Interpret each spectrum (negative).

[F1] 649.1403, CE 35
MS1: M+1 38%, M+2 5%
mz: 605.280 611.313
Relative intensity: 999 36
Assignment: Ion formula probably C29H29O17-. A better scan would help confirm this. Much of the strong signal is not assigned to this ion. Retention 74.8 min.

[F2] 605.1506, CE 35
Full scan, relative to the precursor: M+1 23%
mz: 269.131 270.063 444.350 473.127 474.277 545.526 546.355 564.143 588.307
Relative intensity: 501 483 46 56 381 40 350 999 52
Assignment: Ion formula probably C28H29O15-. A better scan would help confirm this. Much of the strong signal is not assigned to this ion. Retention 75.4 min.

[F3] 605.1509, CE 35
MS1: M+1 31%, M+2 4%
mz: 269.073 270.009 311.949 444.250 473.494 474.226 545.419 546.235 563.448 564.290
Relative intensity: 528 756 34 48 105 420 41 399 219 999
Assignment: Ion formula probably C28H29O15-. Much of the strong signal is not assigned to this ion. Retention 75.0 min.

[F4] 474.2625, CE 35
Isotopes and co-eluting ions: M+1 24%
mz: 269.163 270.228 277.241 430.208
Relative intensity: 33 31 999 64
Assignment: Ranked ion formulas (unconfirmed): C23H41NO7P- (score 0.72, explains 50%). If right, neutral C23H42NO7P, [M-H]-. Retention 75.3 min.

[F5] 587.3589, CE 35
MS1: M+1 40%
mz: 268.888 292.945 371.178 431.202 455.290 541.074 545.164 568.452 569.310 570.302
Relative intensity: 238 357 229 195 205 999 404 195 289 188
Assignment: Ion formula probably C34H51O8-. Much of the strong signal is not assigned to this ion. Retention 74.5 min.

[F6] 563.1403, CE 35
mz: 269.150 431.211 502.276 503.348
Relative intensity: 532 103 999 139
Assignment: Ion formula probably C26H27O14-. A better scan would help confirm this. Much of the strong signal is not assigned to this ion. The spectrum may be mixed. Retention 75.6 min.

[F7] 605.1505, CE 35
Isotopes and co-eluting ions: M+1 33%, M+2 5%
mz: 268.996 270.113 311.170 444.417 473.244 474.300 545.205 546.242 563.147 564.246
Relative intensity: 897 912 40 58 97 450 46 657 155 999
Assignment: Ion formula probably C28H29O15-. A better scan would help confirm this. Much of the strong signal is not assigned to this ion. Retention 75.0 min.

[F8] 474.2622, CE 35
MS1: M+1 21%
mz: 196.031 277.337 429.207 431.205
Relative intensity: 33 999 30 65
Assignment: Ion formula probably C23H41NO7P-. A better scan would help confirm this. Much of the strong signal is not assigned to this ion. Retention 74.9 min.

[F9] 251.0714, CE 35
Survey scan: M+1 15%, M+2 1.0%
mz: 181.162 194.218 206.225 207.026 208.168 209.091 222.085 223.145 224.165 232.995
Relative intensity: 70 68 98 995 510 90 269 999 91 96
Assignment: Ion formula probably C16H11O3-. A better scan would help confirm this. Retention 75.1 min.

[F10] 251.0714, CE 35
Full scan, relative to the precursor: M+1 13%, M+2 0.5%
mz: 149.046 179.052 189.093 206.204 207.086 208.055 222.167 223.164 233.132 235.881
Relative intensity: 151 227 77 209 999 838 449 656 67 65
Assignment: Ion formula probably C16H11O3-. A better scan would help confirm this. Retention 75.0 min.

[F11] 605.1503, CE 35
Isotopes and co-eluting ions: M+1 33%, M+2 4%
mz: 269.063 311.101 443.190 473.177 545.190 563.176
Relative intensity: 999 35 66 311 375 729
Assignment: Ion formula probably C28H29O15-. A better scan would help confirm this. Retention 74.7 min.

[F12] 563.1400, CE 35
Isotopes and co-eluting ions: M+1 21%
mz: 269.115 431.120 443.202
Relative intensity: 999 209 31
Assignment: Ion formula probably C26H27O14-. A better scan would help confirm this. Much of the strong signal is not assigned to this ion. Retention 74.6 min.

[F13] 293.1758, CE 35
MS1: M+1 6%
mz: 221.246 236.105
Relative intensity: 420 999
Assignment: Ion formula probably C17H25O4-. Confidence 0.73. Retention 74.9 min.
Annotated peaks: 236.105 = C13H16O4-•

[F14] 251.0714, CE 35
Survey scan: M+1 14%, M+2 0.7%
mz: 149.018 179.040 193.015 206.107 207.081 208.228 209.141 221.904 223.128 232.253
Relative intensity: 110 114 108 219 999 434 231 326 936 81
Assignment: Ion formula probably C16H11O3-. Retention 74.5 min.

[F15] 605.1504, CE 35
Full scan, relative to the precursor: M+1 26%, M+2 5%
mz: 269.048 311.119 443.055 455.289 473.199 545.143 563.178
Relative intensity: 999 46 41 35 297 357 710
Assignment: Ion formula probably C28H29O15-. A better scan would help confirm this. Much of the strong signal is not assigned to this ion. Retention 74.8 min.

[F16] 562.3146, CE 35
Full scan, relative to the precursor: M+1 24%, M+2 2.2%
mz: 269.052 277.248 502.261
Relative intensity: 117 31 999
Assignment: Ion formula probably C27H49NO9P-. A better scan would help confirm this. Retention 75.3 min.

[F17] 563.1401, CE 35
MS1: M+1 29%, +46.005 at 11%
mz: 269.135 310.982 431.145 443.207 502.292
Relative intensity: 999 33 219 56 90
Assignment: Ion formula probably C26H27O14-. A better scan would help confirm this. Retention 75.1 min.

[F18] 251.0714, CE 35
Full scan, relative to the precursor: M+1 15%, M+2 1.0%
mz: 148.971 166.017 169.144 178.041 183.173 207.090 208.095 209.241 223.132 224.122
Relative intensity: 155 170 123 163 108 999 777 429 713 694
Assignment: Ion formula probably C16H11O3-. A better scan would help confirm this. Retention 75.1 min.

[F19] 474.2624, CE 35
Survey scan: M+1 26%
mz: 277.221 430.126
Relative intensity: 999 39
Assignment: Ion formula probably C23H41NO7P-. A better scan would help confirm this. Retention 74.8 min.

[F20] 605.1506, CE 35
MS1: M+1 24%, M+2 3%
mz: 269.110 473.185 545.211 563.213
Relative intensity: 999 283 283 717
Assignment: Ion formula probably C28H29O15-. A better scan would help confirm this. Much of the strong signal is not assigned to this ion. Retention 75.2 min.

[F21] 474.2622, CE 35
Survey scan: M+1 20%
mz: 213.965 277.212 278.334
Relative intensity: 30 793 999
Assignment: Ion formula probably C23H41NO7P-. Much of the strong signal is not assigned to this ion. Retention 74.9 min.

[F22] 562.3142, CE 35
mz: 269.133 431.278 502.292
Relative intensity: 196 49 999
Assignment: A weak lead: LPC 18:3, C26H48NO7P, [M+HCOO]-. A better scan would help confirm this. Confidence 0.66. The spectrum may be mixed. Retention 75.2 min.
Annotated peaks: 502.292 = C25H45NO7P-; 431.278 = C19H44O8P-; 269.133 = C21H17-

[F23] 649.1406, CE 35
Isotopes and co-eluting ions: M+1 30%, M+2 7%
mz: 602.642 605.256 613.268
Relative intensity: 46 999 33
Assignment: Ion formula probably C29H29O17-. A better scan would help confirm this. Much of the strong signal is not assigned to this ion. Retention 74.7 min.

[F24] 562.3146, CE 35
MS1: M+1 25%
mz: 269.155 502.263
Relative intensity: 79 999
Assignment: Ion formula probably C27H49NO9P-. A better scan would help confirm this. Much of the strong signal is not assigned to this ion. Retention 75.3 min.

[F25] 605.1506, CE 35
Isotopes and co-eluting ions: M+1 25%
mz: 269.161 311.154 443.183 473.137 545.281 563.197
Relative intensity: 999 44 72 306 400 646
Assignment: Ion formula probably C28H29O15-. Much of the strong signal is not assigned to this ion. Retention 75.2 min.

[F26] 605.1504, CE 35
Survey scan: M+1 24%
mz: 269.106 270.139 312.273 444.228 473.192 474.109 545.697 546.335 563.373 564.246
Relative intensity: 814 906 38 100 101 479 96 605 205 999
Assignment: Ion formula probably C28H29O15-. A better scan would help confirm this. Much of the strong signal is not assigned to this ion. Retention 74.7 min.

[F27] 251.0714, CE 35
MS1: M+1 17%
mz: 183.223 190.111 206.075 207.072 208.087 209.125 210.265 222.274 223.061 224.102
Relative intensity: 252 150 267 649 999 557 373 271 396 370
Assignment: Ion formula probably C16H11O3-. A better scan would help confirm this. Retention 75.1 min.

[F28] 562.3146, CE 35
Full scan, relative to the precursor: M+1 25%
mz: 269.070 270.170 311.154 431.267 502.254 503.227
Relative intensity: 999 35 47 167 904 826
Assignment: Ion formula probably C27H49NO9P-. A better scan would help confirm this. Retention 75.3 min.

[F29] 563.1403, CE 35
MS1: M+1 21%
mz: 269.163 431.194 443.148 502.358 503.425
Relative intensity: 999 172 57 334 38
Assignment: Ion formula probably C26H27O14-. A better scan would help confirm this. Retention 75.1 min.

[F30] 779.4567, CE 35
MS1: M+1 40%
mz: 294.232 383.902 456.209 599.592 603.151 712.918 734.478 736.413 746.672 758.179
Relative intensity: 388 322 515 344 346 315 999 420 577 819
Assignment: Ion formula probably C42H67O13-. A better scan would help confirm this. Much of the strong signal is not assigned to this ion. Retention 74.5 min.

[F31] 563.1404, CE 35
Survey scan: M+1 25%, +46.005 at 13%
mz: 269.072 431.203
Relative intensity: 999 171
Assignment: The ion is C26H27O14-. A better scan would help confirm this. Much of the strong signal is not assigned to this ion. Retention 74.7 min.

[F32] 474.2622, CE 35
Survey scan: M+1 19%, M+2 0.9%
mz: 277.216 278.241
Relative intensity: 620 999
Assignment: Ion formula probably C23H41NO7P-. A better scan would help confirm this. Much of the strong signal is not assigned to this ion. Retention 74.9 min.

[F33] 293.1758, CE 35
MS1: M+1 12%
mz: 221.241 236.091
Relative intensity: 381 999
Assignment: Ion formula probably C17H25O4-. A better scan would help confirm this. Much of the strong signal is not assigned to this ion. Retention 74.9 min.

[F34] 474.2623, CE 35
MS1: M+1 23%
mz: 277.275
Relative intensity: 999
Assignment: Ion formula probably C23H41NO7P-. A better scan would help confirm this. Retention 74.8 min.

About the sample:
Listed for the study as a whole: Petroselinum crispum, blank sample
MS platform: LTQ-FT (Thermo Fisher Scientific)
Run details: cultivar: Paramount; tissue: shoot; organism: Petroselinum crispum; treatment: greenhouse grown
Project: LC-MS analysis of parsley
Repository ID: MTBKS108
